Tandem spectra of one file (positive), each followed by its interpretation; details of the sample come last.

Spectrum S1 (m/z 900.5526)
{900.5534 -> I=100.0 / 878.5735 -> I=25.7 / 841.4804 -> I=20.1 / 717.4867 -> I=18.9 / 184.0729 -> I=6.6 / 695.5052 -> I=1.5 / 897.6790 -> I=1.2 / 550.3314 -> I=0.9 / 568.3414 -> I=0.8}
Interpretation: Losses from the precursor: C3H9N to 841.4804. Ion formula probably C52H80NNaO8P+. Estimated probability 0.78. Observed at 328 s.

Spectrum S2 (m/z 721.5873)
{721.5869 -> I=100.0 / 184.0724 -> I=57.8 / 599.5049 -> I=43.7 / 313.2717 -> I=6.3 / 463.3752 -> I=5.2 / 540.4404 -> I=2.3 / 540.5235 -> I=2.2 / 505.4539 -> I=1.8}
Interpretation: C39H82N2O7P+; most likely C39H81N2O7P as [M+H]+. No structure assigned. This scan alone may not settle the call. Estimated probability 0.79. Observed at 327 s.

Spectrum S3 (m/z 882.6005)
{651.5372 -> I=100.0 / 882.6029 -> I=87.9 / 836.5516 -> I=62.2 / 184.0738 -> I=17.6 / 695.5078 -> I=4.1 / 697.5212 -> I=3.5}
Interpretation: C52H85NO8P+; most likely C52H84NO8P as [M+H]+. No structure assigned. This scan alone may not settle the call. Estimated probability 0.84. Observed at 369 s.

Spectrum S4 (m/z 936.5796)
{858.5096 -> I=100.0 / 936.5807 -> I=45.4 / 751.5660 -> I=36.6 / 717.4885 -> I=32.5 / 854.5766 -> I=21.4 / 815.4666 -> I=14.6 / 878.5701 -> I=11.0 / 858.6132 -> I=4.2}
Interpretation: Likely the lipid PS 48:12 (C54H82NO10P, [M+H]+). This scan alone may not settle the call. Estimated probability 0.75. Observed at 341 s.

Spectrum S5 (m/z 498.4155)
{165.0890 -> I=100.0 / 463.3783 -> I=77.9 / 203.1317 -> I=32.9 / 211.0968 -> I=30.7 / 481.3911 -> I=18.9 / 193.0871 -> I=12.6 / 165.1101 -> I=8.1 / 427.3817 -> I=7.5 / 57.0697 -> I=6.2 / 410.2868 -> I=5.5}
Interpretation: Losses from the precursor: NH3 to 481.3911, H2O + NH3 to 463.3783. Peaks explained: 463.3783 C29H51O4+, 211.0968 C11H15O4+. Composition C29H56NO5+; not identified further. Estimated probability 0.99. Observed at 326 s.

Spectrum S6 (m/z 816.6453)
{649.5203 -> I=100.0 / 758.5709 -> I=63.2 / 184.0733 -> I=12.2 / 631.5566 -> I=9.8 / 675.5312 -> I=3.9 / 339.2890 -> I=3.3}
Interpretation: C46H91NO8P+; most likely C46H90NO8P as [M+H]+. No structure assigned. This scan alone may not settle the call. Estimated probability 0.78. Observed at 376 s.

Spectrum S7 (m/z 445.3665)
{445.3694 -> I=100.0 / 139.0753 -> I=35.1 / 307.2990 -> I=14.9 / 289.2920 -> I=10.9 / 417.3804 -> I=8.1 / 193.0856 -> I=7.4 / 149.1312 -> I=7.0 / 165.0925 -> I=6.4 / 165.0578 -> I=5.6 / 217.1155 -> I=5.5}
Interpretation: Ion formula probably C29H49O3+. This scan alone may not settle the call. Observed at 352 s.

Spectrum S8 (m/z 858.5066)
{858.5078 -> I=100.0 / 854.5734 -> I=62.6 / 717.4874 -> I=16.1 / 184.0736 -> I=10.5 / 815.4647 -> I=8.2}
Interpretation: Losses from the precursor: C2H8NO4P to 717.4874. Ion formula probably C49H74NNaO8P+. Observed at 341 s.

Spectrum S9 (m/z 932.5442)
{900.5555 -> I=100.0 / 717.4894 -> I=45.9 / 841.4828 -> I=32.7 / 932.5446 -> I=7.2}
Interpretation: Losses from the precursor: C3H9NO2 to 841.4828. Ion formula probably C52H80NNaO10P+. Another ion of the same compound would help confirm this. Observed at 328 s.

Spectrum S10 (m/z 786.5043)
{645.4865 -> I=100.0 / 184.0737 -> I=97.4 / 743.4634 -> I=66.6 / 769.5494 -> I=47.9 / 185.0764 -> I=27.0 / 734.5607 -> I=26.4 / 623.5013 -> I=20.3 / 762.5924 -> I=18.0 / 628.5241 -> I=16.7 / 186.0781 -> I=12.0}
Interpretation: Losses from the precursor: C2H8NO4P to 645.4865. Ion formula probably C43H74NNaO8P+. Estimated probability 0.83. Observed at 373 s.

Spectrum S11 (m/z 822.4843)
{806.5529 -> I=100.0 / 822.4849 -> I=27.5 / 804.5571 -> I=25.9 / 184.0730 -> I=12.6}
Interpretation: Ion formula probably C48H69KN3O6+. Another ion of the same compound would help confirm this. Some main peaks are unassigned, so the spectrum may be mixed. Observed at 341 s.

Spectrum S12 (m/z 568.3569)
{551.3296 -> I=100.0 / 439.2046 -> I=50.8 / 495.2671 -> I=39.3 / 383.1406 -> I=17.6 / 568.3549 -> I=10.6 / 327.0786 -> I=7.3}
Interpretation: Losses from the precursor: NH3 to 551.3296. Fragments: 551.3296 C34H48O4P+, 495.2671 C30H40O4P+, 439.2046 C26H32O4P+, 383.1406 C22H24O4P+, 327.0786 C18H16O4P+. C34H51NO4P+; most likely C34H47O4P as [M+NH4]+. No structure assigned. Estimated probability 0.90. Observed at 337 s.
Ranked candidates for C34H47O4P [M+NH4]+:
- bis(2,4-ditert-butylphenyl) phenyl phosphate, CC(C)(C)c1ccc(OP(=O)(Oc2ccccc2)Oc2ccc(C(C)(C)C)cc2C(C)(C)C)c(C(C)(C)C)c1, p=0.22
- CC(C)(C)c1ccc(OP(=O)(Oc2ccc(C(C)(C)C)cc2)Oc2ccc(C(C)(C)C)cc2C(C)(C)C)cc1 (in silico), p=0.12
- other, p=0.66

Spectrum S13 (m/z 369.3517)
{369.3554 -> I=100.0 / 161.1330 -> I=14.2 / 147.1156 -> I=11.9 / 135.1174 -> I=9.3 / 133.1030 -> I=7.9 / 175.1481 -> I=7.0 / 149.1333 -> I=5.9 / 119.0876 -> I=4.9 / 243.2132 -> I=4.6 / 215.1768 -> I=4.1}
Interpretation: Fragments with one fitting formula: 161.1330 C12H17+, 149.1333 C11H17+, 135.1174 C10H15+. Formula: undetermined. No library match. Observed at 359 s.

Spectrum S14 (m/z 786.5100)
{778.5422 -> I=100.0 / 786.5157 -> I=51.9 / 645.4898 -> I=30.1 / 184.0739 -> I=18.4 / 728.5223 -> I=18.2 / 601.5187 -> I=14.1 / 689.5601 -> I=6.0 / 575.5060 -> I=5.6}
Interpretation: Losses from the precursor: C2H8NO4P to 645.4898. Ion formula probably C42H75NO10P+. The selected precursor is its M+2 isotope peak. Observed at 325 s.

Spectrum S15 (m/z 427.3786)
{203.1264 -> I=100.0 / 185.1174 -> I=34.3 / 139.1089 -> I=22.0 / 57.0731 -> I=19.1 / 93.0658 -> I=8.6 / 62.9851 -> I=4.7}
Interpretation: Composition C26H51O4+; not identified further. Another ion of the same compound would help confirm this. Observed at 326 s.

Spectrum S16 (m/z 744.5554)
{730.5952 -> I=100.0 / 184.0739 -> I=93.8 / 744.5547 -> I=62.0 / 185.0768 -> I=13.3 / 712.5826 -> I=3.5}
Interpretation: Composition C41H79NO8P+; not identified further. Observed at 353 s.

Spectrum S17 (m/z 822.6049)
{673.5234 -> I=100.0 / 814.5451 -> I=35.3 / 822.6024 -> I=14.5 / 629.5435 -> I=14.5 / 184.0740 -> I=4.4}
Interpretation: Fragments: 673.5234 C45H69O4+, 184.0740 C5H15NO4P+. Ion formula probably C47H85NO8P+. Estimated probability 0.64. Observed at 361 s.

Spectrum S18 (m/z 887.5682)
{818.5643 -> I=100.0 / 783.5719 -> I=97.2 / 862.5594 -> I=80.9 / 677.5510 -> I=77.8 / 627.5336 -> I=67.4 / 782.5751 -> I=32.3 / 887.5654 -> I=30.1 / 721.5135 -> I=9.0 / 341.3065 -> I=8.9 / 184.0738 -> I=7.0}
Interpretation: Ion formula probably C47H84O13P+. Another ion of the same compound would help confirm this. Observed at 354 s.

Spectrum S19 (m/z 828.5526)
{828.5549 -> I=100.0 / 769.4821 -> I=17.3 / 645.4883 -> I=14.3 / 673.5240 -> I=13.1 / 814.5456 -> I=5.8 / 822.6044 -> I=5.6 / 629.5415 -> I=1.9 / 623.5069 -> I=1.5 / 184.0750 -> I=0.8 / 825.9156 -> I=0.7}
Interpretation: Losses from the precursor: C3H9N to 769.4821. Main product ions: 769.4821 C43H71NaO8P+, 673.5240 C45H69O4+, 623.5069 C41H67O4+. C46H80NNaO8P+; most likely C46H80NO8P as [M+Na]+. No structure assigned. Class: Glycerophospholipids. Estimated probability 0.85. Observed at 361 s.

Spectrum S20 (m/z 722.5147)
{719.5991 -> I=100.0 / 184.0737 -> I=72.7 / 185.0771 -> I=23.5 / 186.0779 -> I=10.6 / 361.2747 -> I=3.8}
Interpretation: Ion formula probably C41H73NO7P+. Observed at 367 s.

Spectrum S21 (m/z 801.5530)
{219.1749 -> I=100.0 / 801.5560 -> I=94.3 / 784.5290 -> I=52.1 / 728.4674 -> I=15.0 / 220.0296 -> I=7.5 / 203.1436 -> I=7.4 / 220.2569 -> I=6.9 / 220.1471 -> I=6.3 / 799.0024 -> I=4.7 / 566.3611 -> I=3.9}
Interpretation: Losses from the precursor: NH3 to 784.5290. Tentatively Irganox 3114, CC(C)(C)c1cc(Cn2c(=O)n(Cc3cc(C(C)(C)C)c(O)c(C(C)(C)C)c3)c(=O)n(Cc3cc(C(C)(C)C)c(O)c(C(C)(C)C)c3)c2=O)cc(C(C)(C)C)c1O (C48H69N3O6, [M+NH4]+). Class: Benzene and substituted derivatives. Estimated probability 0.66. Observed at 336 s.
Ranked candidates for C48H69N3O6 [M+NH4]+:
- Irganox 3114, CC(C)(C)c1cc(Cn2c(=O)n(Cc3cc(C(C)(C)C)c(O)c(C(C)(C)C)c3)c(=O)n(Cc3cc(C(C)(C)C)c(O)c(C(C)(C)C)c3)c2=O)cc(C(C)(C)C)c1O, p=0.66
- other, p=0.34

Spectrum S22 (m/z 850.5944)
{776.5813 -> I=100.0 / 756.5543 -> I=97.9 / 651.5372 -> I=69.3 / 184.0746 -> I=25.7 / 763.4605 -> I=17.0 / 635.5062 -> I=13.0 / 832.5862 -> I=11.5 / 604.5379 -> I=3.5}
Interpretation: Losses from the precursor: H2O to 832.5862. Ion formula probably C48H85NO9P+. This scan alone may not settle the call. Estimated probability 0.69. Observed at 355 s.

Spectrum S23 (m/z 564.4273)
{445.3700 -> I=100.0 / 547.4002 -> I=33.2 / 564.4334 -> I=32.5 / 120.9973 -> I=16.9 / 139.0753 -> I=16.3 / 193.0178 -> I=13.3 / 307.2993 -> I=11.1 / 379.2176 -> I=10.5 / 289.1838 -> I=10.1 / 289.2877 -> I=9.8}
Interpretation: Losses from the precursor: NH3 to 547.4002. Peaks explained: 193.0178 C6H9O5S+, 139.0753 C8H11O2+. C30H62NO6S+; most likely C30H58O6S as [M+NH4]+. No structure assigned. Estimated probability 0.76. Observed at 352 s.
Ranked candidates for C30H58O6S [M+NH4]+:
- Propanoic acid, 3,3'-sulfonylbis-, didodecyl ester, CCCCCCCCCCCCOC(=O)CCS(=O)(=O)CCC(=O)OCCCCCCCCCCCC, p=0.26
- other, p=0.74

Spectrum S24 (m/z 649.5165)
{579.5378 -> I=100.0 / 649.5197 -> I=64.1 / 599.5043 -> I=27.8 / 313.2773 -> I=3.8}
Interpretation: Ion formula probably C38H69N2O6+. This scan alone may not settle the call. Some main peaks are unassigned, so the spectrum may be mixed. Observed at 378 s.

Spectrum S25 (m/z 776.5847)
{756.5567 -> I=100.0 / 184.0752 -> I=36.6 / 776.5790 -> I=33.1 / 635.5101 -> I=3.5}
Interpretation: Ion formula probably C42H83NO9P+. This scan alone may not settle the call. Observed at 355 s.

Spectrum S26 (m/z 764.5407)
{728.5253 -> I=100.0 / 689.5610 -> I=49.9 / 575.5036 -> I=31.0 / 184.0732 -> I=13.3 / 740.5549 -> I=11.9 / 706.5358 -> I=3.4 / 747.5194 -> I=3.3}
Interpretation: Fragment formulas: 728.5253 C40H75NO8P+, 575.5036 C37H67O4+, 184.0732 C5H15NO4P+. Ion formula probably C40H79NO10P+. Estimated probability 0.65. Observed at 325 s.

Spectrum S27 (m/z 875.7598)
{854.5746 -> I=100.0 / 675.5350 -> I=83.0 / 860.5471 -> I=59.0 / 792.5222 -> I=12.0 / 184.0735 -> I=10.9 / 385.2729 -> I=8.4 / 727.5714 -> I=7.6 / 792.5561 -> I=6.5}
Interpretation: Main product ions: 675.5350 C38H76O7P+, 184.0735 C5H15NO4P+. Ion formula probably C50H104N2O7P+. Some main peaks are unassigned, so the spectrum may be mixed. Observed at 329 s.

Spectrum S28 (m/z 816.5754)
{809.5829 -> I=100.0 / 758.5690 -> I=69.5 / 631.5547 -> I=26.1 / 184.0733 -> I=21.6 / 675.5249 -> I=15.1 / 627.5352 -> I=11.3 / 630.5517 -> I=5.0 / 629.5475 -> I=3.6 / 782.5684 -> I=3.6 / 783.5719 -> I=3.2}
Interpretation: Assigned ions: 758.5690 C42H81NO8P+, 627.5352 C41H71O4+, 184.0733 C5H15NO4P+. Ion formula probably C44H83NO10P+. Estimated probability 0.58. Observed at 367 s.

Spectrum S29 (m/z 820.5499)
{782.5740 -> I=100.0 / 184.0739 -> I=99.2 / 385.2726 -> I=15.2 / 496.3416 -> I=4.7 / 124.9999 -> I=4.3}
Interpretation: Ion formula probably C46H79NO9P+. This scan alone may not settle the call. Estimated probability 0.86. Observed at 368 s.

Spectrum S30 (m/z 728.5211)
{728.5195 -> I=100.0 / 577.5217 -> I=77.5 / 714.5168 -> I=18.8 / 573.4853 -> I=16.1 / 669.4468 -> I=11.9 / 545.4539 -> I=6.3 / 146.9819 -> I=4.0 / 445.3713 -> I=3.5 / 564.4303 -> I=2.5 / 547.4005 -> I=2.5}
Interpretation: Losses from the precursor: C3H9N to 669.4468. Assigned ions: 669.4468 C35H67NaO8P+, 577.5217 C37H69O4+, 573.4853 C35H66NaO4+. Likely the lipid PC 30:0 (C38H76NO8P, [M+Na]+). Estimated probability 0.78. Observed at 352 s.

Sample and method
Source: Mus musculus
Genotype: Abca1/Abcg1 double knockout, rod specific
Material: retinal tissue
Time: 1 year old
Project: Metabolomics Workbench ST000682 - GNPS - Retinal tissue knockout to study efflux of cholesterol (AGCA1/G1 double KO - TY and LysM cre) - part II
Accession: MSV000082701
